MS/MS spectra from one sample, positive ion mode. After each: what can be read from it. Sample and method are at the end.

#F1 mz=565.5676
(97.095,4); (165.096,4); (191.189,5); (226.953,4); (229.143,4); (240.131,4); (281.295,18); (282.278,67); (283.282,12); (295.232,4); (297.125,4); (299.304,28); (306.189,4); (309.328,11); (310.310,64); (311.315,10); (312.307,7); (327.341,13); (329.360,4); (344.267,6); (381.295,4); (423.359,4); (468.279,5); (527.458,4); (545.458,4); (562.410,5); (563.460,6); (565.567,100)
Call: [M+H]+ of C36H72N2O2; a weak lead is N-[2-(hexadecanoylamino)ethyl]octadecanamide, CCCCCCCCCCCCCCCCCC(=O)NCCNC(=O)CCCCCCCCCCCCCCC or something close to it. A better scan would help confirm this. Confidence 0.69. Retention 8.7 min.
Structure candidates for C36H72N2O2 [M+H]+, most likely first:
- N-[2-(hexadecanoylamino)ethyl]octadecanamide, CCCCCCCCCCCCCCCCCC(=O)NCCNC(=O)CCCCCCCCCCCCCCC 0.69
- not listed 0.31
Peak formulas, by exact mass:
- 565.567: precursor
- 310.310: C20H40NO+
- 282.278: C18H36NO+
- 281.295: C18H37N2+

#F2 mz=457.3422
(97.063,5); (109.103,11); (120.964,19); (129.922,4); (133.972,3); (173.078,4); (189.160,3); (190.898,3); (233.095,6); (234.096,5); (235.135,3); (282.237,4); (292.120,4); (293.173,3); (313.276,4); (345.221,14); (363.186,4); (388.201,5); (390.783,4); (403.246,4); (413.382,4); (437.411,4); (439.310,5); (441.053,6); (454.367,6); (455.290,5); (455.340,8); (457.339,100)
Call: Ion formula probably C24H51NaO4P+. Retention 8.7 min.

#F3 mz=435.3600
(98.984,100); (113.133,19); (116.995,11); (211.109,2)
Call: Tentatively Tris(2-ethylhexyl)phosphate, CCCCC(CC)COP(=O)(OCC(CC)CCCC)OCC(CC)CCCC (C24H51O4P, [M+H]+). Confidence 0.65. Retention 8.7 min.
Structure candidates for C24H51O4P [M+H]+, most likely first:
- Tris(2-ethylhexyl)phosphate, CCCCC(CC)COP(=O)(OCC(CC)CCCC)OCC(CC)CCCC 0.65
- didodecyl hydrogen phosphate, CCCCCCCCCCCCOP(=O)(O)OCCCCCCCCCCCC 0.05
- trioctyl phosphate, CCCCCCCCOP(=O)(OCCCCCCCC)OCCCCCCCC 0.03
- not listed 0.27
Peak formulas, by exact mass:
- 113.133: C8H17+
- 98.984: H4O4P+

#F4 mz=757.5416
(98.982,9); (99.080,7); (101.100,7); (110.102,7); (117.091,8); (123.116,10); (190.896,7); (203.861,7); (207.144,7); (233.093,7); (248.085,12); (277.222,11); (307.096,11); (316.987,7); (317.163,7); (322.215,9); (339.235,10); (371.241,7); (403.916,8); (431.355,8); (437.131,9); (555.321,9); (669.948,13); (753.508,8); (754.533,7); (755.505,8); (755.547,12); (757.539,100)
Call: Ion formula probably C40H78NaO11+. This ion alone may not settle the call. Retention 8.8 min.

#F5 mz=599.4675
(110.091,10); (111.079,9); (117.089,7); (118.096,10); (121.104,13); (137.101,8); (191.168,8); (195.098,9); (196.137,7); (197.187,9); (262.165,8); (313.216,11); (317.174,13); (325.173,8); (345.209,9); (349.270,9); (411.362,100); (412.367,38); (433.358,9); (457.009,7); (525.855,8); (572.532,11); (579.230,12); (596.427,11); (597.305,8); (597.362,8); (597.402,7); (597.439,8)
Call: Composition C38H63O5+; not identified further. A better scan would help confirm this. Confidence 0.92. Retention 9.0 min.
Peak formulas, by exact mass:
- 411.362: C29H47O+ (C9H16O4 lost)
- 317.174: C19H25O4+
- 313.216: C21H29O2+

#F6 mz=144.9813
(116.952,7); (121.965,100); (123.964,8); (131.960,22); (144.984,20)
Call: Likely inorganic or metal-containing ion. Confidence 0.80. Retention 9.3 min.

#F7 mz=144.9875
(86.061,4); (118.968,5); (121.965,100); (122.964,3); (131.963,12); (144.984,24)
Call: Likely inorganic or metal-containing ion. A better scan would help confirm this. Confidence 0.78. Retention 9.4 min.

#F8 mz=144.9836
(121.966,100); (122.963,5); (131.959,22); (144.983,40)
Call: Ion formula probably C5H2N2NaS+. A better scan would help confirm this. Some main peaks are unassigned, so the spectrum may be mixed. Retention 9.5 min.

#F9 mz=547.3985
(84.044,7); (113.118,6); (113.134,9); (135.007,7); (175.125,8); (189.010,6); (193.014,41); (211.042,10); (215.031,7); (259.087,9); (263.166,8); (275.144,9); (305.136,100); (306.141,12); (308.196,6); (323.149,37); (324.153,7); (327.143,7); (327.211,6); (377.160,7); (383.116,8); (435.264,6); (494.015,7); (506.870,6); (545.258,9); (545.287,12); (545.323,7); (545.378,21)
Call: C33H55O6+; most likely C33H54O6 as [M+H]+. No structure assigned. Retention 9.6 min.

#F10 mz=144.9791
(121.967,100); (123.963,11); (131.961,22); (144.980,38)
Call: Likely inorganic or metal-containing ion. A better scan would help confirm this. Confidence 0.78. Retention 10.0 min.

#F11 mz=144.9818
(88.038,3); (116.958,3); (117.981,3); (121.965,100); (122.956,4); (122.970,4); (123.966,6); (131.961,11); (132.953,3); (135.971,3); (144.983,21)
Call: Likely inorganic or metal-containing ion. Confidence 0.80. Retention 10.0 min.

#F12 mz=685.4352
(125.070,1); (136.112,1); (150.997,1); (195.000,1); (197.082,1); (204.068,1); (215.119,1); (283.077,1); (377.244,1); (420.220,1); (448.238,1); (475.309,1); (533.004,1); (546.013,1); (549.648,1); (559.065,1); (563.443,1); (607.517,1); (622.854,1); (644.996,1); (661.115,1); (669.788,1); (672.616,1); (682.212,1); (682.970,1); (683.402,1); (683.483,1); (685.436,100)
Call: Composition C42H63NaO4P+; not identified further. This ion alone may not settle the call. Retention 10.0 min.

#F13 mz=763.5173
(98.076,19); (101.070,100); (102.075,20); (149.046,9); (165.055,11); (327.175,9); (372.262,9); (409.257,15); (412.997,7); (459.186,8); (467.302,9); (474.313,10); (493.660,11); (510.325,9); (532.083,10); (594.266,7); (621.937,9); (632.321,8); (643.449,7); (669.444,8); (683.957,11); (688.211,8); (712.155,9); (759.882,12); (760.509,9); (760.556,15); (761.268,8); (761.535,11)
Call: By mass alone: 149.046 C6H5N4O+, 101.070 C4H9N2O+. Retention 10.0 min.

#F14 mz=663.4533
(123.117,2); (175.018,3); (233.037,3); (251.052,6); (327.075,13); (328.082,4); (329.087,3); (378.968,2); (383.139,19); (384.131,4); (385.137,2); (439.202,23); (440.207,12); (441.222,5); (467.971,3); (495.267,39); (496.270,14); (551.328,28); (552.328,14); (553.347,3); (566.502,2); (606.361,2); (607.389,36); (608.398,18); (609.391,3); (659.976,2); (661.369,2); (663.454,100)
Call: [M+H]+ of C42H63O4P, probably Tris(2,4-di-tert-butylphenyl)phosphate, CC(C)(C)c1ccc(OP(=O)(Oc2ccc(C(C)(C)C)cc2C(C)(C)C)Oc2ccc(C(C)(C)C)cc2C(C)(C)C)c(C(C)(C)C)c1. Confidence 0.80. Retention 10.0 min.
Structure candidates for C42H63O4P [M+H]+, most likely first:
- Tris(2,4-di-tert-butylphenyl)phosphate, CC(C)(C)c1ccc(OP(=O)(Oc2ccc(C(C)(C)C)cc2C(C)(C)C)Oc2ccc(C(C)(C)C)cc2C(C)(C)C)c(C(C)(C)C)c1 0.80
- not listed 0.20
Peak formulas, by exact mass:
- 663.454: precursor
- 608.398: C38H57O4P+•
- 607.389: C38H56O4P+ (C4H8 lost)
- 551.328: C34H48O4P+ (C8H16 lost)
- 495.267: C30H40O4P+ (C12H24 lost)
- 439.202: C26H32O4P+
- 383.139: C22H24O4P+
- 123.117: C9H15+

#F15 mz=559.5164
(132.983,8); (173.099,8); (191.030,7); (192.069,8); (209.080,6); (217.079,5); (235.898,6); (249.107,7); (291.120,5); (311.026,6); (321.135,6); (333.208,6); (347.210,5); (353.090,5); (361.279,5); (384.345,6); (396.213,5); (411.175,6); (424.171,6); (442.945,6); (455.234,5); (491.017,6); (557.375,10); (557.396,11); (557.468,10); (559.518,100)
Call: Ion formula probably C34H68N2NaO2+. This ion alone may not settle the call. Retention 10.2 min.
